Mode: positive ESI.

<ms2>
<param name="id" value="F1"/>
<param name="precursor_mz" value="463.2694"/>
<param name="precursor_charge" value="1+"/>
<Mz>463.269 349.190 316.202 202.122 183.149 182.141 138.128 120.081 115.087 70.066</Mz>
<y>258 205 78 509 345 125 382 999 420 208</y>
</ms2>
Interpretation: Small ions: 138.128 C9H16N+, 120.081 C8H10N+, 115.087 C5H11N2O+, 70.066 C4H8N+. Formula candidates: C27H35N4O3+ 0.10. RT = 301 s

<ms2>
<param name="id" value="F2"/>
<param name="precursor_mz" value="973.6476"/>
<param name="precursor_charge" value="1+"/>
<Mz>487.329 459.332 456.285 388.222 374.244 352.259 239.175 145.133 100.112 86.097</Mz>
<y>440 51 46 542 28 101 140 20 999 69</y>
<assignment>"" "" "" "" "" "" "C13H23N2O2+" "" "C6H14N+" "C5H12N+"</assignment>
</ms2>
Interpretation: Likely formula C27H42N4O4 ([2M+H]+, ion C54H85N8O8+). This ion alone may not settle the call. RT = 310 s

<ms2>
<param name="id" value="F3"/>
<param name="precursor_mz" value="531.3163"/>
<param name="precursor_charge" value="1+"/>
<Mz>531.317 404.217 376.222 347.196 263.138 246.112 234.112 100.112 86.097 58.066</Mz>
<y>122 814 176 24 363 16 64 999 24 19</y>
<assignment>"C28H43N4O6+ (precursor)" "C21H30N3O5+" "C20H30N3O4+" "" "C14H19N2O3+" "" "C13H16NO3+" "C6H14N+" "" ""</assignment>
</ms2>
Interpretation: Likely formula C28H42N4O6 ([M+H]+, ion C28H43N4O6+). RT = 297 s

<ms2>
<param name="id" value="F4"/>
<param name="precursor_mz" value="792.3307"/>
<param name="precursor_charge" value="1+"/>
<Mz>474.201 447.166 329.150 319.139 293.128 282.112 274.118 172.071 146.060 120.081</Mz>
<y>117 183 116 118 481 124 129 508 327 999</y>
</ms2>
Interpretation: Small ions: 172.071 C6H10N3O3+, 120.081 C8H10N+. RT = 291 s

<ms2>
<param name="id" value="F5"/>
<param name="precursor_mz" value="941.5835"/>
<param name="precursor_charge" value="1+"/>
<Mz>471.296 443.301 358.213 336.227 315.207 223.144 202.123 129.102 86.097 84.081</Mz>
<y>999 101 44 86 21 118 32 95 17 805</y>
<assignment>"" "" "C20H28N3O3+" "" "" "C12H19N2O2+" "" "C6H13N2O+" "" "C5H10N+"</assignment>
</ms2>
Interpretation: Best ion formula, uncertain: C52H77N8O8+. This ion alone may not settle the call. RT = 299 s

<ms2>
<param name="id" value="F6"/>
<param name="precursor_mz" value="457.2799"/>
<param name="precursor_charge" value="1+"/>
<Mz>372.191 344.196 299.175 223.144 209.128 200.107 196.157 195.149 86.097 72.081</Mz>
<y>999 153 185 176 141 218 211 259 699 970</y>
<assignment>"C20H26N3O4+" "C19H26N3O3+" "C18H23N2O2+" "C12H19N2O2+" "C11H17N2O2+" "C13H14NO+" "" "C11H19N2O+" "C5H12N+" "C4H10N+"</assignment>
</ms2>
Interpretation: Likely formula C25H36N4O4 ([M+H]+, ion C25H37N4O4+). A better scan would help confirm this. RT = 270 s

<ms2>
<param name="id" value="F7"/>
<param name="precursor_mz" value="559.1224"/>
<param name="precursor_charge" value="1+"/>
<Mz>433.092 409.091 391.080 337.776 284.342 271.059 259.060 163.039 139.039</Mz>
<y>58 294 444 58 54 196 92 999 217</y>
<assignment>"C24H17O8+" "C22H17O8+" "C22H15O7+" "" "" "" "C14H11O5+" "C9H7O3+" "C7H7O3+"</assignment>
</ms2>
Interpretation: Best ion formula, uncertain: C30H23O11+. RT = 148 s

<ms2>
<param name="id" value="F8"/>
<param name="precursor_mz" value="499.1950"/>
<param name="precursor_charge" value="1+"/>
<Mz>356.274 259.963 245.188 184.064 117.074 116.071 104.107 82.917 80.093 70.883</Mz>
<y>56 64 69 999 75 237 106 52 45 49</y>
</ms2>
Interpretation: Small ions: 116.071 C5H10NO2+, 104.107 C5H14NO+. RT = 113 s

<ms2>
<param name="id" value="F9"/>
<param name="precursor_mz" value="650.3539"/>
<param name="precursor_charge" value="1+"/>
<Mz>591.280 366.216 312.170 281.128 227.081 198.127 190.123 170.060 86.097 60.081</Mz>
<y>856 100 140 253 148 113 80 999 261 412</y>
<assignment>"C32H39N4O7+" "" "C18H22N3O2+" "C17H17N2O2+" "C13H11N2O2+" "C14H16N+" "C12H16NO+" "C11H8NO+" "C5H12N+" "C3H10N+"</assignment>
</ms2>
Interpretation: Best ion formula, uncertain: C35H48N5O7+. A better scan would help confirm this. RT = 294 s

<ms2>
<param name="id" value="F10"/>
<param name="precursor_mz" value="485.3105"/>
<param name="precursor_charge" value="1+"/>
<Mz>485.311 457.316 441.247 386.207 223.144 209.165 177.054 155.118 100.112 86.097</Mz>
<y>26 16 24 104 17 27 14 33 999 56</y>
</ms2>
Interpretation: Small ions: 100.112 C6H14N+, 86.097 C5H12N+. RT = 299 s

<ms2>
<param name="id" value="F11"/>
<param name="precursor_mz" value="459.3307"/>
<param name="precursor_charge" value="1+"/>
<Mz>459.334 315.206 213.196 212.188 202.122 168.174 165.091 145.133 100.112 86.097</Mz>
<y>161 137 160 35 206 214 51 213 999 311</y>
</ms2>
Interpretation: Small ions: 168.174 C11H22N+, 100.112 C6H14N+, 86.097 C5H12N+. RT = 311 s

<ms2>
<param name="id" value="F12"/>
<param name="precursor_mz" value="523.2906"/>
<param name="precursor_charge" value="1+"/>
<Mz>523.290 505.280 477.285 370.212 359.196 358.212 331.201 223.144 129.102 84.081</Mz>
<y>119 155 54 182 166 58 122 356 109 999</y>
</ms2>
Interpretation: Mass differences fit H2O to 505.280. Small ions: 84.081 C5H10N+. Formula candidates: C29H39N4O5+ 0.44. RT = 269 s

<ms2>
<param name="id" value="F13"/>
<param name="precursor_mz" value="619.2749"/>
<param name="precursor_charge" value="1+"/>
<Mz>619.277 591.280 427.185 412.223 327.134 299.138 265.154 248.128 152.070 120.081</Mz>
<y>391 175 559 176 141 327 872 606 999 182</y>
<assignment>"C33H39N4O8+ (precursor)" "C32H39N4O7+" "C23H27N2O6+" "C23H30N3O4+" "C18H19N2O4+" "C17H19N2O3+" "C14H21N2O3+" "C14H18NO3+" "C8H10NO2+" "C8H10N+"</assignment>
</ms2>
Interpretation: Best ion formula, uncertain: C33H39N4O8+. A better scan would help confirm this. RT = 264 s

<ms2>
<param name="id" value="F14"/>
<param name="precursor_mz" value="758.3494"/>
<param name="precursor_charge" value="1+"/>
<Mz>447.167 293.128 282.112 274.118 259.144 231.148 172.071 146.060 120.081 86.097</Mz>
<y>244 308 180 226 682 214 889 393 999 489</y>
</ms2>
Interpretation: Small ions: 172.071 C6H10N3O3+, 120.081 C8H10N+, 86.097 C5H12N+. RT = 289 s

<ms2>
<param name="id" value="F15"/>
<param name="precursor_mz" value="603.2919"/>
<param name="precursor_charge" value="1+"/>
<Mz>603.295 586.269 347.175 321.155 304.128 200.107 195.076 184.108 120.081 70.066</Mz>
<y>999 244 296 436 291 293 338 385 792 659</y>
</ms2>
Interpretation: Small ions: 120.081 C8H10N+, 70.066 C4H8N+. RT = 289 s

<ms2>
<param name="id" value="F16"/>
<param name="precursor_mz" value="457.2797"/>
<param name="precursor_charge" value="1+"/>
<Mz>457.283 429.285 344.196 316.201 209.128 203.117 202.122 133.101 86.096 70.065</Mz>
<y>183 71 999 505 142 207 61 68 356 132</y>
<assignment>"C25H37N4O4+ (precursor)" "C24H37N4O3+" "C19H26N3O3+" "C18H26N3O2+" "C11H17N2O2+" "C12H15N2O+" "C13H16NO+" "C10H13+" "C5H12N+" "C4H8N+"</assignment>
</ms2>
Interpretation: Best ion formula, uncertain: C25H37N4O4+. RT = 301 s

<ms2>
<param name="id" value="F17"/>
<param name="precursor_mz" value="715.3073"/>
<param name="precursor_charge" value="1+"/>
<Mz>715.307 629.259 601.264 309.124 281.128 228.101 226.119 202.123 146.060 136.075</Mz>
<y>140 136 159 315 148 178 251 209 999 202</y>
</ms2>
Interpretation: Formula candidates: C36H47N2O13+ 0.36; C28H51N4O15S+ 0.13. RT = 254 s

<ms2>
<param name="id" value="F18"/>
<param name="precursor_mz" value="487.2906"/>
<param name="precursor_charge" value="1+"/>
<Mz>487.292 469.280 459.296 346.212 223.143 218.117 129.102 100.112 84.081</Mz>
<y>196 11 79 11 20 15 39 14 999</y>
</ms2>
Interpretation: Small ions: 84.081 C5H10N+. Formula candidates: C26H39N4O5+ 0.24. RT = 269 s

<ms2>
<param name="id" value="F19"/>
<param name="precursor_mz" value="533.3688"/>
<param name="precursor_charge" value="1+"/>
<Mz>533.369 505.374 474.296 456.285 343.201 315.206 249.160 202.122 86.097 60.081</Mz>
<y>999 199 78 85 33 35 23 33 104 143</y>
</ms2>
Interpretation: Mass differences fit CO to 505.374, C3H9N to 474.296. Small ions: 86.097 C5H12N+, 60.081 C3H10N+. RT = 286 s

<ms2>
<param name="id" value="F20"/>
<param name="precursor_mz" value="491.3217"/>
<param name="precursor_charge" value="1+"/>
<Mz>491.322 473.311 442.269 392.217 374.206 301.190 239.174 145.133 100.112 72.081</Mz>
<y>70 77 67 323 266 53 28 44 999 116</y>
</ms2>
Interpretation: Small ions: 100.112 C6H14N+, 72.081 C4H10N+. Formula candidates: C26H43N4O5+ 0.13. RT = 252 s

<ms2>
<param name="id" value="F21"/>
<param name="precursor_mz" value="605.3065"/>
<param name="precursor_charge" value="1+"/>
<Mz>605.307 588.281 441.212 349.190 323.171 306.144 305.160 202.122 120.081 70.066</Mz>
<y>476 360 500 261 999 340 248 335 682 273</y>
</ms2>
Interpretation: Mass differences fit NH3 to 588.281. Small ions: 120.081 C8H10N+, 70.066 C4H8N+. RT = 301 s

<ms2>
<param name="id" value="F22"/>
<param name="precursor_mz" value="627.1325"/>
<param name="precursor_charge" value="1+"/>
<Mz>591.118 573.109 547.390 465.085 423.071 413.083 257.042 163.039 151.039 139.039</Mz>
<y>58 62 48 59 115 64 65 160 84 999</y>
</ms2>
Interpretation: Formula candidates: C23H32O18P+ 0.48. RT = 159 s

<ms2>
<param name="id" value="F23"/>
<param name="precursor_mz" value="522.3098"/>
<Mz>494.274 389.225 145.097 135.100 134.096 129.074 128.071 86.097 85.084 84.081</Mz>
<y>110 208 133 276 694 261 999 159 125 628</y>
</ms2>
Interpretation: Small ions: 145.097 C6H13N2O2+, 134.096 C9H12N+, 86.097 C5H12N+, 84.081 C5H10N+. RT = 317 s

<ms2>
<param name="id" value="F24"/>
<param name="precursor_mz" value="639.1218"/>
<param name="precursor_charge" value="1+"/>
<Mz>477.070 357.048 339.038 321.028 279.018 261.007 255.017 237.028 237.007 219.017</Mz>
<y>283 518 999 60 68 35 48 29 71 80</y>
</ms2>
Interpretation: Mass differences fit C6H10O5 to 477.070. Formula candidates: C28H28KN2O13+ 0.12. RT = 213 s

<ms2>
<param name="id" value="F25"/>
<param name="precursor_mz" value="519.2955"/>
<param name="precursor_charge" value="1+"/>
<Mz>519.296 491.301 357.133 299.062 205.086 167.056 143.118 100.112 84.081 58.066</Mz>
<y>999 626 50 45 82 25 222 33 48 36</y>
<assignment>"C29H43O8+ (precursor)" "C28H43O7+" "" "" "C12H13O3+" "" "" "" "" ""</assignment>
</ms2>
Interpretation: Ion formula C29H43O8+; adduct and structure open. A better scan would help confirm this. RT = 314 s

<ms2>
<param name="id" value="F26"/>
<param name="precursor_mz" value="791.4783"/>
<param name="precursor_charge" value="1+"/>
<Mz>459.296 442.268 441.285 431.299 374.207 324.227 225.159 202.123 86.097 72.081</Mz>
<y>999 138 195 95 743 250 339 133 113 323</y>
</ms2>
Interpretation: Small ions: 86.097 C5H12N+, 72.081 C4H10N+. RT = 283 s

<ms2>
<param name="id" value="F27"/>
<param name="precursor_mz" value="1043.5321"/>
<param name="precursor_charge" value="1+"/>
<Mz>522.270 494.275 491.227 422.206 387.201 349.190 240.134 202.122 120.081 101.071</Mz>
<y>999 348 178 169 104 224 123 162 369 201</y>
<assignment>"" "" "" "" "" "" "C11H18N3O3+" "C13H16NO+" "C8H10N+" "C4H9N2O+"</assignment>
</ms2>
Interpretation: Best ion formula, uncertain: C56H71N10O10+. This ion alone may not settle the call. RT = 297 s

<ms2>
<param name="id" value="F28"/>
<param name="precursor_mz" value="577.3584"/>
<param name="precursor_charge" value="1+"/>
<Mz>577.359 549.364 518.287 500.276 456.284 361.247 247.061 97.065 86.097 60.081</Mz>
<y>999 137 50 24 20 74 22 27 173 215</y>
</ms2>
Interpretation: Mass differences fit CO to 549.364, C3H9N to 518.287. Small ions: 97.065 C6H9O+, 86.097 C5H12N+, 60.081 C3H10N+. RT = 264 s

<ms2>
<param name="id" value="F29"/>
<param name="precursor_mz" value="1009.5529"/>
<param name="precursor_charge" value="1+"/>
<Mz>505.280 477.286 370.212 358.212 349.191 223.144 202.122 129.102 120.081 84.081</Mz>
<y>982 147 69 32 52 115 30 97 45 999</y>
<assignment>"" "" "C21H28N3O3+" "" "C22H25N2O2+" "C12H19N2O2+" "" "C6H13N2O+" "C8H10N+" "C5H10N+"</assignment>
</ms2>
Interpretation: Likely formula C29H36N4O4 ([2M+H]+, ion C58H73N8O8+). This ion alone may not settle the call. RT = 306 s

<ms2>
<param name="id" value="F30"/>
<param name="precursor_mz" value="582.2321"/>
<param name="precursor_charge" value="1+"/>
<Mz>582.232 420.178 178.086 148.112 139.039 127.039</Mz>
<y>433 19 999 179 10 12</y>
<assignment>"C31H36NO10+ (precursor)" "" "C10H12NO2+" "C10H14N+" "" ""</assignment>
</ms2>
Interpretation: [M+H]+ of C31H35NO10; a weak lead is COc1cc2c(cc1O)CCN1C2Cc2ccc(OC3OC(CO)C(O)C(O)C3O)c(O)c2C1Cc1ccc(O)cc1 or something close to it. RT = 220 s.
Candidates for C31H35NO10 [M+H]+, with the chance of each: 30% COc1cc2c(cc1O)CCN1C(Cc3ccc(O)cc3)c3cc(OC4OC(CO)C(O)C(O)C4O)c(O)cc3CC21; 13% COc1cc2c(cc1O)CCN1C2Cc2ccc(O)c(O)c2C1Cc1ccc(OC2OC(CO)C(O)C(O)C2O)cc1; 12% COc1cc2c(cc1O)C1Cc3cc(O)c(OC4OC(CO)C(O)C(O)C4O)cc3C(Cc3ccc(O)cc3)N1CC2; 9% COc1cc2c(cc1O)CCN1C2Cc2ccc(OC3OC(CO)C(O)C(O)C3O)c(O)c2C1Cc1ccc(O)cc1; 7% COc1cc2c(cc1O)CCN1C2Cc2ccc(O)c(OC3OC(CO)C(O)C(O)C3O)c2C1Cc1ccc(O)cc1; 29% none of these

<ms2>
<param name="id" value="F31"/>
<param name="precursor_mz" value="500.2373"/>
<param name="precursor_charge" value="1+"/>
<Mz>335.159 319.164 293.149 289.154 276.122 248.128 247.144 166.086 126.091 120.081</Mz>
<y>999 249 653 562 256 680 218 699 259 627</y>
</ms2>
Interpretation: Small ions: 120.081 C8H10N+. Formula candidates: C26H34N3O7+ 0.14. RT = 292 s

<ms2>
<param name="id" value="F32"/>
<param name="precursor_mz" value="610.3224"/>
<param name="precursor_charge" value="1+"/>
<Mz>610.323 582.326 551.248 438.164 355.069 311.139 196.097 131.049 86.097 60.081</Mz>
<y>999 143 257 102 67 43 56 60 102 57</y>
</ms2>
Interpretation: Mass differences fit CO to 582.326, C3H9N to 551.248. Small ions: 86.097 C5H12N+, 60.081 C3H10N+. RT = 303 s

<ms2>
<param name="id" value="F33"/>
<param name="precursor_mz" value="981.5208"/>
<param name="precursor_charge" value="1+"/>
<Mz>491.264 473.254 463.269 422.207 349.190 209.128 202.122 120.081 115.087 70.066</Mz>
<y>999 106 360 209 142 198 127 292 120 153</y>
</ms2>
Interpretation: Possibly a dimer of the ion at 491.264. Small ions: 120.081 C8H10N+, 115.087 C5H11N2O+, 70.066 C4H8N+. RT = 301 s

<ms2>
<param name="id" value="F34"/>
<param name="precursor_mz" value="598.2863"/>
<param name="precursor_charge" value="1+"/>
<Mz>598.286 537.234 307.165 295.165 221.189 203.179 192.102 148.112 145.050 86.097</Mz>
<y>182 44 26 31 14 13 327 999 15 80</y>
<assignment>"C29H44NO12+ (precursor)" "C27H37O11+" "" "" "" "" "C11H14NO2+" "C10H14N+" "" "C5H12N+"</assignment>
</ms2>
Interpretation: Best ion formula, uncertain: C29H44NO12+. This ion alone may not settle the call. RT = 271 s

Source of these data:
Source: Ceanothus americanus
Instrument: Orbitrap Fusion
This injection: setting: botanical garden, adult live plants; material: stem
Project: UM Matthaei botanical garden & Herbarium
